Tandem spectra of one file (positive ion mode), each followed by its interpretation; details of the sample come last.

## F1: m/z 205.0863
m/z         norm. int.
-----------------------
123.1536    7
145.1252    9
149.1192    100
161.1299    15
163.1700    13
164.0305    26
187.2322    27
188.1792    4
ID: Best ion formula, uncertain: C12H13O3+. A better scan would help confirm this. Some main peaks are unassigned, so the spectrum may be mixed. RT = 24.4 min

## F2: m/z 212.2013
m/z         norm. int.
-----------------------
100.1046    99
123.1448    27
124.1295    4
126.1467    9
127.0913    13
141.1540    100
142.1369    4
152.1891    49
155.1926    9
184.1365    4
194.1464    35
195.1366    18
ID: Best ion formula, uncertain: C13H26NO+. A better scan would help confirm this. RT = 24.4 min

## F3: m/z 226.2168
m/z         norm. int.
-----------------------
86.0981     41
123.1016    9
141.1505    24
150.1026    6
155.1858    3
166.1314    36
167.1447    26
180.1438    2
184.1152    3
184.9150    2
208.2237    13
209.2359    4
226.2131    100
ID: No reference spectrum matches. No formula scored well. Precursor loses C3H9N to 167.1447. Low-mass fragments fit 167.1447 C11H19O+. RT = 24.4 min

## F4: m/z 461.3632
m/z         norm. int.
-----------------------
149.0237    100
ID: Likely formula C29H48O4 ([M+H]+, ion C29H49O4+). Likely class: Benzene and substituted derivatives. RT = 24.5 min.
Annotated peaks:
  149.0237 = C8H5O3+
Ranked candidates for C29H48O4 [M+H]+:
  1-O-decyl 2-O-undecyl benzene-1,2-dicarboxylate, CCCCCCCCCCCOC(=O)c1ccccc1C(=O)OCCCCCCCCCC: 16%
  2-henicosoxycarbonylbenzoic acid, CCCCCCCCCCCCCCCCCCCCCOC(=O)c1ccccc1C(=O)O: 10%
  2-O-heptan-2-yl 1-O-tetradecyl benzene-1,2-dicarboxylate, CCCCCCCCCCCCCCOC(=O)c1ccccc1C(=O)OC(C)CCCCC: 3%
  not listed: 71%

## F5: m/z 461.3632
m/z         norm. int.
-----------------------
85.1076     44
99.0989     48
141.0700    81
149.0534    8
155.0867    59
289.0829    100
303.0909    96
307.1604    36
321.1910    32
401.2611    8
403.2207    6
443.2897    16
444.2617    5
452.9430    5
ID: Ion formula C29H49O4+; adduct and structure open. A better scan would help confirm this. Some main peaks are unassigned, so the spectrum may be mixed. RT = 24.5 min

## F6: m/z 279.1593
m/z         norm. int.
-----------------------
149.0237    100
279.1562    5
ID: Likely formula C16H22O4 ([M+H]+, ion C16H23O4+). Likely class: Benzene and substituted derivatives. RT = 24.5 min.
Annotated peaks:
  149.0237 = C8H5O3+
Ranked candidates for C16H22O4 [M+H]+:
  Octyl hydrogen phthalate, CCCCCCCCOC(=O)c1ccccc1C(=O)O: 25%
  Diisobutyl phthalate, CC(C)COC(=O)c1ccccc1C(=O)OCC(C)C: 6%
  Dibutyl phthalate, CCCCOC(=O)c1ccccc1C(=O)OCCCC: 5%
  not listed: 64%

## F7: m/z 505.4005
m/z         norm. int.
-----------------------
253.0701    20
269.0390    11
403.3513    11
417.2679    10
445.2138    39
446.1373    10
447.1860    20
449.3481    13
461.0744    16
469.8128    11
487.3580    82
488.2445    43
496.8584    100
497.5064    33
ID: Best ion formula, uncertain: C30H53N2O4+. A better scan would help confirm this. RT = 24.5 min

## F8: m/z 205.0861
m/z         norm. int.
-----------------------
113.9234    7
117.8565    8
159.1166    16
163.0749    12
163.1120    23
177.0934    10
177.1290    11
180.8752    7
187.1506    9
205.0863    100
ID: Best ion formula, uncertain: C12H13O3+. A better scan would help confirm this. RT = 24.6 min

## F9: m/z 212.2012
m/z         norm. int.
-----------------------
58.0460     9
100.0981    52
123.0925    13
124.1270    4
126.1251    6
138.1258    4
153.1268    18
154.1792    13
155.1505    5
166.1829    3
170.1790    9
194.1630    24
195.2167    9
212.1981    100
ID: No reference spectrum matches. No formula scored well. Precursor loses C3H9N to 153.1268. RT = 24.6 min

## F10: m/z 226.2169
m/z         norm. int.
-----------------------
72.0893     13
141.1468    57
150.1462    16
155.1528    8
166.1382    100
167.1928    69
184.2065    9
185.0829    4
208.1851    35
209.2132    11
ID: Best ion formula, uncertain: C14H28NO+. A better scan would help confirm this. RT = 24.7 min

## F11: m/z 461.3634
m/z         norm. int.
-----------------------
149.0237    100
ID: Likely formula C29H48O4 ([M+H]+, ion C29H49O4+). Likely class: Benzene and substituted derivatives. RT = 24.7 min.
Annotated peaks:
  149.0237 = C8H5O3+
Ranked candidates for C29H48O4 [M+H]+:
  1-O-decyl 2-O-undecyl benzene-1,2-dicarboxylate, CCCCCCCCCCCOC(=O)c1ccccc1C(=O)OCCCCCCCCCC: 23%
  2-henicosoxycarbonylbenzoic acid, CCCCCCCCCCCCCCCCCCCCCOC(=O)c1ccccc1C(=O)O: 11%
  not listed: 66%

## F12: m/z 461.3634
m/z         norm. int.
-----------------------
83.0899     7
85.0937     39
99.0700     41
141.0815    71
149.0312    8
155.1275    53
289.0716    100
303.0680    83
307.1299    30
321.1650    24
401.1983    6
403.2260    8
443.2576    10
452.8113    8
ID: Ion formula C29H49O4+; adduct and structure open. A better scan would help confirm this. Some main peaks are unassigned, so the spectrum may be mixed. RT = 24.7 min

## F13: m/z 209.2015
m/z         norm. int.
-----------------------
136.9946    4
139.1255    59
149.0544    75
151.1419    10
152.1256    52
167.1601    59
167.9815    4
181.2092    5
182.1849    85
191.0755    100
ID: Ion formula C13H25N2+; adduct and structure open. A better scan would help confirm this. RT = 24.8 min

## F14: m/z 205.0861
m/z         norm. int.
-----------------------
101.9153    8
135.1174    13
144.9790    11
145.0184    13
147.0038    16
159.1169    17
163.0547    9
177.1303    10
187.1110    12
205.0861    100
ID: Best ion formula, uncertain: C12H13O3+. A better scan would help confirm this. RT = 24.8 min

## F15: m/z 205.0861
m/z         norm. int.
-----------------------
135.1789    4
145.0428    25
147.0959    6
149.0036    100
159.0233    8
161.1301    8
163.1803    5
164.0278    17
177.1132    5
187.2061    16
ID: Best ion formula, uncertain: C12H13O3+. A better scan would help confirm this. Some main peaks are unassigned, so the spectrum may be mixed. RT = 24.8 min

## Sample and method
MS platform: LTQ Velos ETD
Study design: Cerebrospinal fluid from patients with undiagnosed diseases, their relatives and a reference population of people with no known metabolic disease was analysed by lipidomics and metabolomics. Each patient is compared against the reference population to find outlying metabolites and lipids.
Run type: blank
Method: LC-MS/MS lipidomics, positive mode
Title: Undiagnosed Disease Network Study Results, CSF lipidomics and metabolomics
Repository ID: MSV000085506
